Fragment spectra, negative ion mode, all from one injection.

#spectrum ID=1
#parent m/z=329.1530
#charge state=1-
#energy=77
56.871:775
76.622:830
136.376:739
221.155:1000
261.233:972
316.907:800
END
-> The ion is C17H26ClO4-. Another ion of the same compound would help confirm this. Some main peaks are unassigned, so the spectrum may be mixed. Retention 0.2 min.

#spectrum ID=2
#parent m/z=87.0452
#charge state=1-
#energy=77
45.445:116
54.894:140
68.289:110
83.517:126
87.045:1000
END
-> Tentative composition C4H7O2-. This scan alone may not settle the call. Retention 0.2 min.

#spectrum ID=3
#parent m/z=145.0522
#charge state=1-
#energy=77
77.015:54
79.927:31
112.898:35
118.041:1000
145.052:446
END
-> C7H5N4-; most likely C7H6N4 as [M-H]-. No structure assigned. Confidence 0.90. Retention 0.2 min.
Peaks: 77.015: C4HN2-; 118.041: C6H4N3-; 145.052: C7H5N4- precursor

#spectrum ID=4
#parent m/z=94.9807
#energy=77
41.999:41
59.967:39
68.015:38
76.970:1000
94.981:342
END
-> CH3O3S-; most likely CH4O3S as [M-H]-. No structure assigned. This scan alone may not settle the call. Confidence 0.77. Retention 0.2 min.
Peaks: 76.970: CHO2S-; 94.981: CH3O3S- precursor
Candidates for CH4O3S [M-H]-, with the chance of each: Methanesulfonic acid, CS(=O)(=O)O (29%); C=S(=O)(O)O (4%); not listed (67%)

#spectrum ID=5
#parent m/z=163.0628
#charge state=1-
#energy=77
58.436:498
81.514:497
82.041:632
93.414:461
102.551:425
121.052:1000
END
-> C7H7N4O-; most likely C7H8N4O as [M-H]-. No structure assigned. Some main peaks are unassigned, so the spectrum may be mixed. Retention 0.3 min.

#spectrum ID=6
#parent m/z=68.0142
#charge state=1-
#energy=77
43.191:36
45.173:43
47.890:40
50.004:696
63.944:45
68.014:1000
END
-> C3H2NO-; most likely C3H3NO as [M-H]-. No structure assigned. This scan alone may not settle the call. Confidence 0.90. Retention 0.3 min.
Peaks: 50.004: C3N-; 68.014: C3H2NO- precursor
Candidates for C3H3NO [M-H]-, with the chance of each: 2-aminocycloprop-2-en-1-one, Nc1cc1=O (4%); Propiolamide, C#CC(N)=O (4%); Acetyl cyanide, CC(=O)C#N (3%); not listed (89%)

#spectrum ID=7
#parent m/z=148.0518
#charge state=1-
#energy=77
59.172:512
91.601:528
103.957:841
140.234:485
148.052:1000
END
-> The ion is C7H6N3O-. This scan alone may not settle the call. Some main peaks are unassigned, so the spectrum may be mixed. Retention 0.3 min.

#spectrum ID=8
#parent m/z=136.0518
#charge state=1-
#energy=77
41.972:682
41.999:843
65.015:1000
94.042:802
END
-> C6H6N3O-; most likely C6H7N3O as [M-H]-. No structure assigned. Confidence 0.88. Retention 0.3 min.
Peaks: 41.999: CNO-; 65.015: C3HN2-; 94.042: C4H4N3-
Candidates for C6H7N3O [M-H]-, with the chance of each: 1-(1,3,5-triazin-2-yl)propan-2-one, CC(=O)Cc1ncncn1 (7%); 1,4,6,7-tetrahydroimidazo[4,5-b]pyridin-5-one, O=C1CCc2[nH]cnc2N1 (4%); not listed (89%)

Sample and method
Organism or sample type: Escherichia coli
MS platform: Thermo Orbitrap Exploris 240
Material: bacterial cell pellet
Strain: clinical isolate
Time: 4 h
Dose: 4x MIC
Dataset: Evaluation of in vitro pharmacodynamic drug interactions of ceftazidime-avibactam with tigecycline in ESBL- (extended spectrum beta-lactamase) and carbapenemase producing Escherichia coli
